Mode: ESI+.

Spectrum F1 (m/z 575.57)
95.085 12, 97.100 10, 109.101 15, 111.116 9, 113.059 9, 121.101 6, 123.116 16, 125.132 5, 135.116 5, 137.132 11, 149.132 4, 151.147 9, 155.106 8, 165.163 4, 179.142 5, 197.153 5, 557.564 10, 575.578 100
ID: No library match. No confident formula. By mass alone: 137.132 C10H17+, 123.116 C9H15+, 109.101 C8H13+, 97.100 C7H13+, 95.085 C7H11+. It comes off at 65.9 min.

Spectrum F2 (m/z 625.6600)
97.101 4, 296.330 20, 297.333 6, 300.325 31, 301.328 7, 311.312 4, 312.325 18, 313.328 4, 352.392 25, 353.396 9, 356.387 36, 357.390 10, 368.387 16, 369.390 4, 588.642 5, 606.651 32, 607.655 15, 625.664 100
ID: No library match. No confident formula. By mass alone: 97.101 C7H13+. It comes off at 65.9 min.

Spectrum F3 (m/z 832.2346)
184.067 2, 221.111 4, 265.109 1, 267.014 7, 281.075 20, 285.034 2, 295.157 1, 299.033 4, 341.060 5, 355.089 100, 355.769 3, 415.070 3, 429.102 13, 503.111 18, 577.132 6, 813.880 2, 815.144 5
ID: Likely siloxane background ion. A better scan would help confirm this. Estimated probability 0.93. It comes off at 66.0 min.

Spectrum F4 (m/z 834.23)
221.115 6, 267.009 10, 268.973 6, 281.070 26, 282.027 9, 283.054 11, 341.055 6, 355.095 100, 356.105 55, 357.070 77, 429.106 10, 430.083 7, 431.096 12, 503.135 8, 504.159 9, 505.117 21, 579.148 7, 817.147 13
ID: Likely siloxane background ion. A better scan would help confirm this. Estimated probability 0.93. It comes off at 66.0 min.

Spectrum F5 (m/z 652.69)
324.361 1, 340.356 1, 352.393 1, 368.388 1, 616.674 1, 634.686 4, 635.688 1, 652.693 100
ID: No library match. No confident formula. It comes off at 66.0 min.

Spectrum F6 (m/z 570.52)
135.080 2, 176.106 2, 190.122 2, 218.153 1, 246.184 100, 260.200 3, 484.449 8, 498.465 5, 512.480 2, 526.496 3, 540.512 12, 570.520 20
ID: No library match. No confident formula. It comes off at 66.5 min.

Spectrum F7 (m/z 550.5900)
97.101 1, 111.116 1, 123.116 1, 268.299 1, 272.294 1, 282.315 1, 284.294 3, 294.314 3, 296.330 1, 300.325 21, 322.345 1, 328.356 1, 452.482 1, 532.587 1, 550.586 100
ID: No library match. No confident formula. By mass alone: 123.116 C9H15+, 97.101 C7H13+. It comes off at 66.5 min.

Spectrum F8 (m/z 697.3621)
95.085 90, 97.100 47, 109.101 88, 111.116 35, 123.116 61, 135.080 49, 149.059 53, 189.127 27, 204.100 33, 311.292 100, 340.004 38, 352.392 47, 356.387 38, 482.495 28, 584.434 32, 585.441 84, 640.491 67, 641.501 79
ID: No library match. No confident formula. By mass alone: 123.116 C9H15+, 111.116 C8H15+, 109.101 C8H13+, 97.100 C7H13+, 95.085 C7H11+. It comes off at 66.6 min.

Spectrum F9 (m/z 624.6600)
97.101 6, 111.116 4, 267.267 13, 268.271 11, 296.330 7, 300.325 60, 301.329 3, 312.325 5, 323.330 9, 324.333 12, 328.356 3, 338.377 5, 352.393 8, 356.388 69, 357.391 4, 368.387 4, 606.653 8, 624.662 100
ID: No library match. No confident formula. By mass alone: 111.116 C8H15+, 97.101 C7H13+. It comes off at 66.7 min.

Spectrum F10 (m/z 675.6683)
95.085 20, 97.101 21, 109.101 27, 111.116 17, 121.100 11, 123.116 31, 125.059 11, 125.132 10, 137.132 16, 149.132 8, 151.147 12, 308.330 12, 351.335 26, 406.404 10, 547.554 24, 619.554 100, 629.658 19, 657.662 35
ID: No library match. No confident formula. By mass alone: 123.116 C9H15+, 111.116 C8H15+, 109.101 C8H13+, 97.101 C7H13+, 95.085 C7H11+. It comes off at 67.2 min.

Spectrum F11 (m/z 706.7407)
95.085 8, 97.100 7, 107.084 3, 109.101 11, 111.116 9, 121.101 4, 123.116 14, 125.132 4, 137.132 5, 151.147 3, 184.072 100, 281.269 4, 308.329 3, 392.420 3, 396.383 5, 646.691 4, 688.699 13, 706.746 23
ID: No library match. No confident formula. By mass alone: 123.116 C9H15+, 111.116 C8H15+, 109.101 C8H13+, 97.100 C7H13+, 95.085 C7H11+. It comes off at 67.3 min.

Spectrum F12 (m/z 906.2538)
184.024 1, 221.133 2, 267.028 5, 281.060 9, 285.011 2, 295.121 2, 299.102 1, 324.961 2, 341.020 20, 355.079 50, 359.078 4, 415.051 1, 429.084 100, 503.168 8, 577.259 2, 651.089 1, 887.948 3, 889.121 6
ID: Likely siloxane background ion. Estimated probability 0.95. It comes off at 67.3 min.

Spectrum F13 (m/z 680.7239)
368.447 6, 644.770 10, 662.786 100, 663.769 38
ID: Likely inorganic or metal-containing ion. A better scan would help confirm this. Estimated probability 0.76. It comes off at 67.5 min.

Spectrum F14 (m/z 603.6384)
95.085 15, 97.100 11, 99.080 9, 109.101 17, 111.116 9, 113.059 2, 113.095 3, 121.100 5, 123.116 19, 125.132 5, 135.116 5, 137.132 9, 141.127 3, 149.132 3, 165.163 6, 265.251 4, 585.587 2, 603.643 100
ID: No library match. No confident formula. By mass alone: 123.116 C9H15+, 111.116 C8H15+, 109.101 C8H13+, 97.100 C7H13+, 95.085 C7H11+. It comes off at 67.9 min.

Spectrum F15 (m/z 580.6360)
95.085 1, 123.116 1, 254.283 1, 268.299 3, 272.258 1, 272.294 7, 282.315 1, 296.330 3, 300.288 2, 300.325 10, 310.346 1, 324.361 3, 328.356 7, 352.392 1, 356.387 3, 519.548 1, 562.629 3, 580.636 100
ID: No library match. No confident formula. By mass alone: 95.085 C7H11+. It comes off at 67.9 min.

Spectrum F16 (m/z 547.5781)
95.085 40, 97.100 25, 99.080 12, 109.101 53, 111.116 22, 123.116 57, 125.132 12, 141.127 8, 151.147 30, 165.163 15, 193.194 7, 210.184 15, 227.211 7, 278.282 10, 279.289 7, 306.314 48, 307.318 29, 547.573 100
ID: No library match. No confident formula. By mass alone: 151.147 C11H19+, 123.116 C9H15+, 109.101 C8H13+, 97.100 C7H13+, 95.085 C7H11+. It comes off at 68.2 min.

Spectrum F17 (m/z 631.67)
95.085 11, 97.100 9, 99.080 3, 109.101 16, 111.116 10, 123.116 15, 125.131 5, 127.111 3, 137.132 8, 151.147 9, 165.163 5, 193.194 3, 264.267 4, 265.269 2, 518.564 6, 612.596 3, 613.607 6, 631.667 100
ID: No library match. No confident formula. By mass alone: 123.116 C9H15+, 111.116 C8H15+, 109.101 C8H13+, 97.100 C7H13+, 95.085 C7H11+. It comes off at 68.9 min.

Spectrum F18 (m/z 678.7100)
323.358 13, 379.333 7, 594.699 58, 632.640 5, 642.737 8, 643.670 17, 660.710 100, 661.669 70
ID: Likely inorganic or metal-containing ion. Estimated probability 0.80. It comes off at 68.9 min.

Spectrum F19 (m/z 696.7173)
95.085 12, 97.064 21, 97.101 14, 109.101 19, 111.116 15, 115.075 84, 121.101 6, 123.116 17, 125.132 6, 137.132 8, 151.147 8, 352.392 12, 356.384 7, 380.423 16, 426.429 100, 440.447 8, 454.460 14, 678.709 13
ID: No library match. No confident formula. By mass alone: 123.116 C9H15+, 111.116 C8H15+, 109.101 C8H13+, 97.101 C7H13+, 95.085 C7H11+. It comes off at 69.1 min.

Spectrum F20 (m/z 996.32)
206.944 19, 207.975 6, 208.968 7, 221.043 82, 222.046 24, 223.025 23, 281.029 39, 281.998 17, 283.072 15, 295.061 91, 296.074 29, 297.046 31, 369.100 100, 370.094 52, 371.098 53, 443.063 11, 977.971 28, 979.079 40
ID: Likely siloxane background ion. A better scan would help confirm this. Estimated probability 0.93. It comes off at 69.1 min.

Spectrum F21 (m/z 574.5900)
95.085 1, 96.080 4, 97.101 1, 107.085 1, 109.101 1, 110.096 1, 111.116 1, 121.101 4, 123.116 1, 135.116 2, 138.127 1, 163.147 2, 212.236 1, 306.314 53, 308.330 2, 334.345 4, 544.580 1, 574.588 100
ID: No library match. No confident formula. By mass alone: 121.101 C9H13+, 96.080 C6H10N+. It comes off at 69.7 min.

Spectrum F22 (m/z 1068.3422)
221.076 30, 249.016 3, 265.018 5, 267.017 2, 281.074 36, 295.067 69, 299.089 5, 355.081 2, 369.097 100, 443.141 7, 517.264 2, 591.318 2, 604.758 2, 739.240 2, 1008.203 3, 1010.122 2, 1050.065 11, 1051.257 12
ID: Likely siloxane background ion. A better scan would help confirm this. Estimated probability 0.93. It comes off at 69.8 min.

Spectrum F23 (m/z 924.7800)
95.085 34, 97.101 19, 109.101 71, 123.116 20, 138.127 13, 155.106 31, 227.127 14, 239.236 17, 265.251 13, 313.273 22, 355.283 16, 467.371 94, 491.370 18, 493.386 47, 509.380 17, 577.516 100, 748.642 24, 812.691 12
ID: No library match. No confident formula. By mass alone: 138.127 C9H16N+, 123.116 C9H15+, 109.101 C8H13+, 97.101 C7H13+, 95.085 C7H11+. It comes off at 70.1 min.

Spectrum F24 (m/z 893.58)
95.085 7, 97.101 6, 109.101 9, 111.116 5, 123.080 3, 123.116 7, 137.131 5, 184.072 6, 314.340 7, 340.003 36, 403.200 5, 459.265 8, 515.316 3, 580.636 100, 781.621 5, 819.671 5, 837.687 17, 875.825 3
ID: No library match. No confident formula. By mass alone: 123.116 C9H15+, 111.116 C8H15+, 109.101 C8H13+, 97.101 C7H13+, 95.085 C7H11+. It comes off at 70.7 min.

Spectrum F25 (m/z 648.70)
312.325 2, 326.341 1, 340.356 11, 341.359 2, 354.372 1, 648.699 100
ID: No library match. No confident formula. It comes off at 71.3 min.

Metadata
Species: Homo sapiens
Mass spectrometer: LTQ Orbitrap Velos
Time: 48 h
Treatment: icMERS-CoV infection
Method: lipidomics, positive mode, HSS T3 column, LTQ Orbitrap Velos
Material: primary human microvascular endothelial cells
Extract: MPLEx chloroform phase (lipids)
Project: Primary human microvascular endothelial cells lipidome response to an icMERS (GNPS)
Tags: omics, lipidomics, MERS-CoV
